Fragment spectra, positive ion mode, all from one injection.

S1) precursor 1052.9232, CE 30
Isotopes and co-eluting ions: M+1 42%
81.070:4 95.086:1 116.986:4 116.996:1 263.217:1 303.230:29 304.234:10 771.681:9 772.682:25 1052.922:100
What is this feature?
Fragments with one fitting formula: 95.086 C7H11+, 81.070 C6H9+. It comes off at 12.0 min.

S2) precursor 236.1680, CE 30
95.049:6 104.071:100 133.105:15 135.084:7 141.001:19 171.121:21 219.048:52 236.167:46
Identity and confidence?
Fragments with one fitting formula: 104.071 C4H10NO2+. The spectrum may be mixed. It comes off at 13.0 min.

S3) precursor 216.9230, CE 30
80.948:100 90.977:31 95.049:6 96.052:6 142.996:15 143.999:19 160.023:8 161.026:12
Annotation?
Likely salt cluster ion: C2O2ClF3Na3+. Confidence 0.97. It comes off at 12.8 min.

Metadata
Source: Arabidopsis thaliana
MS platform: Thermo Q Exactive HF hybrid Orbitrap
Method: lipidomics, CSH C18, positive mode
Material: plant tissue
Data set: Arabidopsis Nit1 knockout metabolomics
